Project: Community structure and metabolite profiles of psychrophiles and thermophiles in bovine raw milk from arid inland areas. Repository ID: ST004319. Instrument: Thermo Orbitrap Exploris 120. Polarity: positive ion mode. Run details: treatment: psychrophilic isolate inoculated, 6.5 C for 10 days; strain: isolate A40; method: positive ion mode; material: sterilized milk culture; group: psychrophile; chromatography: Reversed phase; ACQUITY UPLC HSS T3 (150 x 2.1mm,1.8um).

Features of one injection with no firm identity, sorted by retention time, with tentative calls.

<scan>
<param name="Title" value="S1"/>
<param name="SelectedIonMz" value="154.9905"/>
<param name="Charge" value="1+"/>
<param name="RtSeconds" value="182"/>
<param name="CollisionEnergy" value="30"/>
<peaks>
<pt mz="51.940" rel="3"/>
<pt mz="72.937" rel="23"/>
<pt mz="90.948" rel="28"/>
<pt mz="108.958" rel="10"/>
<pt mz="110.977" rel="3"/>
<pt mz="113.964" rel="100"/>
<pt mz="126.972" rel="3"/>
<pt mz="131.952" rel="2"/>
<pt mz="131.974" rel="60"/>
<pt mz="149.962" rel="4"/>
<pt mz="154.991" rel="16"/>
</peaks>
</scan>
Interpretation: Reads as inorganic or metal-containing ion.

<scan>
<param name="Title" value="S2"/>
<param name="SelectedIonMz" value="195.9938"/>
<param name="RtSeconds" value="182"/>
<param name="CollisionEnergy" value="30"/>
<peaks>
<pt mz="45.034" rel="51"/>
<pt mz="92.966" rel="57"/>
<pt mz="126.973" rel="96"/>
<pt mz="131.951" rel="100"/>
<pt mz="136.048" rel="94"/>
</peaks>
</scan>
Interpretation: Reads as inorganic or metal-containing ion.

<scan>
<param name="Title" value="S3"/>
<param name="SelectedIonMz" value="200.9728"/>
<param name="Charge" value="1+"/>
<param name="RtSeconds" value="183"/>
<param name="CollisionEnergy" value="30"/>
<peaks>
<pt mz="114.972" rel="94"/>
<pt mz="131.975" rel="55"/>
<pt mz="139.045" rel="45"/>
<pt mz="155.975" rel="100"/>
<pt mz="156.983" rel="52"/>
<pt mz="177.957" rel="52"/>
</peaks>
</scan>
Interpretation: Reads as inorganic or metal-containing ion.

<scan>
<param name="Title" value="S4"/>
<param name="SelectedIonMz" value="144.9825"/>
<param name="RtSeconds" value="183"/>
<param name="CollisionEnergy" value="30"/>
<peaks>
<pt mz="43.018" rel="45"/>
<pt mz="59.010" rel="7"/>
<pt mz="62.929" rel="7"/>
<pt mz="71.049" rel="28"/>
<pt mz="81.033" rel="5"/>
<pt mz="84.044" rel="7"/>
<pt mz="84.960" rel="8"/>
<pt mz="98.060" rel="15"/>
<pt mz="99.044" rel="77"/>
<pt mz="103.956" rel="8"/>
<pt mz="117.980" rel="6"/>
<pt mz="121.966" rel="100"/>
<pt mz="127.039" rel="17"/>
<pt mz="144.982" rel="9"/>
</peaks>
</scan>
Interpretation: Reads as inorganic or metal-containing ion. A better scan would help confirm this. The spectrum may be mixed.

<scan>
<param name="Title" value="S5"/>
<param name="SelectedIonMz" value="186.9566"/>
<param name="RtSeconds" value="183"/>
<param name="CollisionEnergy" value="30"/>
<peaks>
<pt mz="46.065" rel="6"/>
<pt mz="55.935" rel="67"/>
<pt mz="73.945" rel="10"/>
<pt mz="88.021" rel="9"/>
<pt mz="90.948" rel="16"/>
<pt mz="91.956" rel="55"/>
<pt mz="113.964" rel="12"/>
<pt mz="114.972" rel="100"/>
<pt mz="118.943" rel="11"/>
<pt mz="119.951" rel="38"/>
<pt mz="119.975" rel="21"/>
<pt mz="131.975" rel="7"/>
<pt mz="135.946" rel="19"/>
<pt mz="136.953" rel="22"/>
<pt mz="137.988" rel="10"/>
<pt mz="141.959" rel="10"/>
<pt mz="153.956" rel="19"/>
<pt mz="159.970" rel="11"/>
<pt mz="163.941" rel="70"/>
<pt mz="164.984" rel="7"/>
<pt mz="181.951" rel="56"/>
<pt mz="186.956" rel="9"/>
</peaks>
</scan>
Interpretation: Reads as inorganic or metal-containing ion.

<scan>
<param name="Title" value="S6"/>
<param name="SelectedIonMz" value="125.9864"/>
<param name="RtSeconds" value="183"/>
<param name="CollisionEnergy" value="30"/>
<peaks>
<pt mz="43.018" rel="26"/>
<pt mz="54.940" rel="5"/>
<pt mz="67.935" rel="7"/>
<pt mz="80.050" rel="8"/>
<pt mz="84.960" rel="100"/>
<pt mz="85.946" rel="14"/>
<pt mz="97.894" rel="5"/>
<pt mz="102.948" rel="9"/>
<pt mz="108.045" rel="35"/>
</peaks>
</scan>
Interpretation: Reads as inorganic or metal-containing ion.

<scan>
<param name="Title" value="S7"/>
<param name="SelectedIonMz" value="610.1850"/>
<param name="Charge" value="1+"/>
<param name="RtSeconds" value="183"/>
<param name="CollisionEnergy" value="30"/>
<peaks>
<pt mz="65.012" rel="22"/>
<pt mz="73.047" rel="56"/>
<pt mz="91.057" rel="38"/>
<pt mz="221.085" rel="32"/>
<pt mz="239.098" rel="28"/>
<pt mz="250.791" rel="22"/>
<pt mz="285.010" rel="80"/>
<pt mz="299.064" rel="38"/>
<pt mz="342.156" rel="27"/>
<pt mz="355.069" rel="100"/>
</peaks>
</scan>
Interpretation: Reads as siloxane background ion.

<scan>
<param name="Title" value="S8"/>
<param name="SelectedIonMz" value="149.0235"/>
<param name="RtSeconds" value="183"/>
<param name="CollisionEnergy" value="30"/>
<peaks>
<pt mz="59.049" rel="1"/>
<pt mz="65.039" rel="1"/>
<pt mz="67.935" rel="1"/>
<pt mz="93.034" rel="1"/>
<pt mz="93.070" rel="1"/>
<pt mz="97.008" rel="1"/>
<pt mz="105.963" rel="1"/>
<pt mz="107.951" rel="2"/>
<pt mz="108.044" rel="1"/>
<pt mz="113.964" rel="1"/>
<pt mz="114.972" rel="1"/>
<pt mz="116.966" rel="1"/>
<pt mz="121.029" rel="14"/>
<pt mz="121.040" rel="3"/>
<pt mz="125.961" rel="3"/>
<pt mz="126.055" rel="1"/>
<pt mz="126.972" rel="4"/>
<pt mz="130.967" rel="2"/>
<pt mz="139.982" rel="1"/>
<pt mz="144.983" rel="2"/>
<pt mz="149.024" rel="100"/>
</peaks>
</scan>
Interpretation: Composition C8H5O3+; not identified further. Possibly formed in the source. The spectrum may be mixed.

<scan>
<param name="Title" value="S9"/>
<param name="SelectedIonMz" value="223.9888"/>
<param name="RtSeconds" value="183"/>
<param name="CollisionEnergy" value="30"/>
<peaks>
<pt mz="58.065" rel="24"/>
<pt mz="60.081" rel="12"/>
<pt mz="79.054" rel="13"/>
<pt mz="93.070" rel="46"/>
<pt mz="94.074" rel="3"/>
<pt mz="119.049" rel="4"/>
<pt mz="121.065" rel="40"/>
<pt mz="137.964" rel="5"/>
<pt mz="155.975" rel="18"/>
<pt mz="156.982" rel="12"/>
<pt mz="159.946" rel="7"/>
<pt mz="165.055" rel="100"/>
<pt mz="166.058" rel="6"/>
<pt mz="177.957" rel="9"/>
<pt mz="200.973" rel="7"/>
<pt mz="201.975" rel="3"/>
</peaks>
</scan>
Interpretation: Formula: undetermined. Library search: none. The spectrum may be mixed.

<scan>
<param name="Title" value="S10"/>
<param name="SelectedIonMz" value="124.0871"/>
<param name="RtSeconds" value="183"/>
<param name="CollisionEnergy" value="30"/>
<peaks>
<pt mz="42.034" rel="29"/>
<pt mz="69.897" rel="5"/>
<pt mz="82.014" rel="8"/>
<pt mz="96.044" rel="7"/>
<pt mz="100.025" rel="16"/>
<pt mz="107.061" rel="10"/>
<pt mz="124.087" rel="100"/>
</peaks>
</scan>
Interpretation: Ion formula probably C6H10N3+.
Assigned peaks: 42.034: C2H4N+; 107.061: C6H7N2+; 124.087: C6H10N3+ (precursor)

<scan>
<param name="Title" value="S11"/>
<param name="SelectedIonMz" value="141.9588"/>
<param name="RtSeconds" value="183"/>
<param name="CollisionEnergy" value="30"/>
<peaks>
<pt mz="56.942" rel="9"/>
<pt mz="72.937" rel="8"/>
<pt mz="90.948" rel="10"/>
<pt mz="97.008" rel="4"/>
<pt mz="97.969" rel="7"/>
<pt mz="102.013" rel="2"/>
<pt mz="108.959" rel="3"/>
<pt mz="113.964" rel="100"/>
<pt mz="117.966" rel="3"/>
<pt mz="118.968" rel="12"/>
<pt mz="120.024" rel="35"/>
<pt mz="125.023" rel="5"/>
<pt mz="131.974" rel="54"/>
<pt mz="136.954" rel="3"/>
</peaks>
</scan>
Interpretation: Reads as inorganic or metal-containing ion.

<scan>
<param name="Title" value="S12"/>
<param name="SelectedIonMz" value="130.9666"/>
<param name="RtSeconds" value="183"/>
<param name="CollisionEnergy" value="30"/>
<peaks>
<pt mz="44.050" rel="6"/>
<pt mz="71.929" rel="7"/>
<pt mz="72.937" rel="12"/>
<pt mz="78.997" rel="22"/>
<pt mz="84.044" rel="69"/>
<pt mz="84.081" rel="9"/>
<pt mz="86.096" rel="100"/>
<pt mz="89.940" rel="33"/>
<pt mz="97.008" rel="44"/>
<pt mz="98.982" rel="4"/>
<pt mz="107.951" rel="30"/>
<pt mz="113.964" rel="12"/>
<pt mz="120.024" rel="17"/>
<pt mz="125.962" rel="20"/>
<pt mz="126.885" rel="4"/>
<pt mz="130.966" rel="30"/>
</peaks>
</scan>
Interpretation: Formula: undetermined. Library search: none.

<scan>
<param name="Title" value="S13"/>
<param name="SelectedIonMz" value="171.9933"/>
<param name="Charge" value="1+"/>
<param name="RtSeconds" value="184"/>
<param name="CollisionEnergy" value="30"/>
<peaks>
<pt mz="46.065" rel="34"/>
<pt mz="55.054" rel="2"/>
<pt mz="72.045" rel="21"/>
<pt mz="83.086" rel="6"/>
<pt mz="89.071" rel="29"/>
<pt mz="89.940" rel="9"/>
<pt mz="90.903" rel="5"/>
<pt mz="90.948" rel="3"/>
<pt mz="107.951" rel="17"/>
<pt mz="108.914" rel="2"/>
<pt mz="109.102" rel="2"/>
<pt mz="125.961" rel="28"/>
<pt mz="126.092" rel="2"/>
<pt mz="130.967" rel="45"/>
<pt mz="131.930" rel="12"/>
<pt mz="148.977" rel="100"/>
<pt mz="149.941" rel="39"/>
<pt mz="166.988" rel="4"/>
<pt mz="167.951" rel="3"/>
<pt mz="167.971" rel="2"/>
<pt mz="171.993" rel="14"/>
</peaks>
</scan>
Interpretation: Reads as inorganic or metal-containing ion.

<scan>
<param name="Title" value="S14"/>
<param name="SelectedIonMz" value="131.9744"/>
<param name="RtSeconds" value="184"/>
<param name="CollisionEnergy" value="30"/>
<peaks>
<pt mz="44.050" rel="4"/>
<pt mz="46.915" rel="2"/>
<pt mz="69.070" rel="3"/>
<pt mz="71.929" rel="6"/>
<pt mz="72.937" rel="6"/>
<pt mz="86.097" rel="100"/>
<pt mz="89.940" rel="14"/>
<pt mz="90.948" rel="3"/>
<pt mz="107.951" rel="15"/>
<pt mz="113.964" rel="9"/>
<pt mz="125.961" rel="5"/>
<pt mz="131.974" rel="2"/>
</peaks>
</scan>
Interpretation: Reads as iron adduct ion (FeC2H6NO2+). A better scan would help confirm this.

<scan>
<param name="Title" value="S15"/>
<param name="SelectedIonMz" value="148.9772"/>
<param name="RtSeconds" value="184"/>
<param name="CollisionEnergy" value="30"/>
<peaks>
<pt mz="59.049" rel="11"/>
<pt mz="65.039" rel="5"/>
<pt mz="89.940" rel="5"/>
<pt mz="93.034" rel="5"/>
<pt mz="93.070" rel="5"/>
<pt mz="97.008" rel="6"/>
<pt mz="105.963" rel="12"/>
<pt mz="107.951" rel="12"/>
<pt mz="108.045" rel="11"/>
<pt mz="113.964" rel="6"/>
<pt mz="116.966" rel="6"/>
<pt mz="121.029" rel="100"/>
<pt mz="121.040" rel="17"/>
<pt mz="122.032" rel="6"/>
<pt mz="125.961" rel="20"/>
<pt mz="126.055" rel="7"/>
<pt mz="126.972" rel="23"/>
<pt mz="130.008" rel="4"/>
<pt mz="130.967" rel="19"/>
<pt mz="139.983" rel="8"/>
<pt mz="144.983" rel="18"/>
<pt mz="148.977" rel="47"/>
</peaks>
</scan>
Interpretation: Reads as iron adduct ion (FeC3H6N2Na+). A better scan would help confirm this.

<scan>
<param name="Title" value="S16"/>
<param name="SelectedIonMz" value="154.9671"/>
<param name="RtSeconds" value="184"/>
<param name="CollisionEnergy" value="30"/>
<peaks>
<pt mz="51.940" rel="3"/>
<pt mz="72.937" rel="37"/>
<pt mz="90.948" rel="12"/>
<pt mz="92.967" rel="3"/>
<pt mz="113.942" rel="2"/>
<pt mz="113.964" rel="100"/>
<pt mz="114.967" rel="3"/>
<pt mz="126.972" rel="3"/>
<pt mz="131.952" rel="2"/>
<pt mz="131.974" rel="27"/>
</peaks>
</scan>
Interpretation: Reads as inorganic or metal-containing ion. The spectrum may be mixed.

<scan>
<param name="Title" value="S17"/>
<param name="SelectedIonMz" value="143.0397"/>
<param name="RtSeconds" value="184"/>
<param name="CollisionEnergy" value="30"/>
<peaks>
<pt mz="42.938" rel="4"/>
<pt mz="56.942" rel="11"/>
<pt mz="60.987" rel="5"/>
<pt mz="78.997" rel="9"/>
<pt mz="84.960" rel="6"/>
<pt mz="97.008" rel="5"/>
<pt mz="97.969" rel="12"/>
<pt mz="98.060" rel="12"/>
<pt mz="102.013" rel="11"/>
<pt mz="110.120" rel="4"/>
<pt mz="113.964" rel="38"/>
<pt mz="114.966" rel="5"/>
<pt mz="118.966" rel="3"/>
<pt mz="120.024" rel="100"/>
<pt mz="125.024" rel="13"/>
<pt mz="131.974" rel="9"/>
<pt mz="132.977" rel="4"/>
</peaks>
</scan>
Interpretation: By mass alone: 98.060 C5H8NO+. Formula: undetermined. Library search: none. The spectrum may be mixed.

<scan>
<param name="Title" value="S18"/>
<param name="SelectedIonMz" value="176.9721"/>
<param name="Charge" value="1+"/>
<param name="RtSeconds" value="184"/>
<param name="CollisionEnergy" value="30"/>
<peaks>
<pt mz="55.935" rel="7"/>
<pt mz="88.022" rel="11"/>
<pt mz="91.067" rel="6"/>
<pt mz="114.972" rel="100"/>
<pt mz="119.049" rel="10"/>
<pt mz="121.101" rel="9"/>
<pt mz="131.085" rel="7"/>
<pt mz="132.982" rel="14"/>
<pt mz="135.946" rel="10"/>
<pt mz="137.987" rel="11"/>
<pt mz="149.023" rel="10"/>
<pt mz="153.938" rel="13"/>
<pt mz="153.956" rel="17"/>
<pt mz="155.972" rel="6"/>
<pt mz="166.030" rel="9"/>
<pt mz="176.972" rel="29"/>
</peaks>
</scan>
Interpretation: Reads as inorganic or metal-containing ion.

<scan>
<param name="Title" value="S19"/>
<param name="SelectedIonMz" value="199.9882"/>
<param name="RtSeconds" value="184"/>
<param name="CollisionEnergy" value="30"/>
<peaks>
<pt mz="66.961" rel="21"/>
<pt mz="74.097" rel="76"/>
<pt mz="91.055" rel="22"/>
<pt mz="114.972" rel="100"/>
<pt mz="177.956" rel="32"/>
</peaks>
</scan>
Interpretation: Reads as inorganic or metal-containing ion. A better scan would help confirm this.

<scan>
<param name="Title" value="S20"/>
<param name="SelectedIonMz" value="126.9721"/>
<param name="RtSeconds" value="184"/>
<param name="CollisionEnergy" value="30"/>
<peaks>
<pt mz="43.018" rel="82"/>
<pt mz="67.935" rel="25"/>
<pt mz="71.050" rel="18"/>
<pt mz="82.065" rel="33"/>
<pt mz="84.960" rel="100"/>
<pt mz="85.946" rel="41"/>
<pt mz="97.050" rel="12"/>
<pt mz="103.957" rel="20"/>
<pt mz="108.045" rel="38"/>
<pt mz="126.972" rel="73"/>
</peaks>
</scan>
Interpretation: Reads as inorganic or metal-containing ion. The spectrum may be mixed.

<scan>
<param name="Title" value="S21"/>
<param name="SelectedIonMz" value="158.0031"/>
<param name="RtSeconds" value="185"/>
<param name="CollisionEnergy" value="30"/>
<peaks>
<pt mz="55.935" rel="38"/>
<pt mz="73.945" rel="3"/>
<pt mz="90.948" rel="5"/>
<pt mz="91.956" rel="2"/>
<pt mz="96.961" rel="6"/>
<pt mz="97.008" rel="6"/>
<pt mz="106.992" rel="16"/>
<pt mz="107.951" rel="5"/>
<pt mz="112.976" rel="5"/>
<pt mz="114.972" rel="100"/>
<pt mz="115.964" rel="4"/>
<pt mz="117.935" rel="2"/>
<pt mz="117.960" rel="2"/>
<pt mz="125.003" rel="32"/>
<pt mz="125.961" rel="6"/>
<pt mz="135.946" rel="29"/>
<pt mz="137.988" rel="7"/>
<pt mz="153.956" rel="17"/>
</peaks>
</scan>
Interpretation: Reads as inorganic or metal-containing ion.

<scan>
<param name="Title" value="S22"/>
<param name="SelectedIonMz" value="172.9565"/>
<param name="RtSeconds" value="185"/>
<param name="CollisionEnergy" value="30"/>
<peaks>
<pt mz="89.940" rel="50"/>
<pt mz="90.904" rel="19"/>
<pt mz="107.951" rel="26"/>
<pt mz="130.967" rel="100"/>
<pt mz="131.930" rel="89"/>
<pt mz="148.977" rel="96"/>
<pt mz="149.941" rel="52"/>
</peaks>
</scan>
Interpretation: Reads as inorganic or metal-containing ion. The spectrum may be mixed.
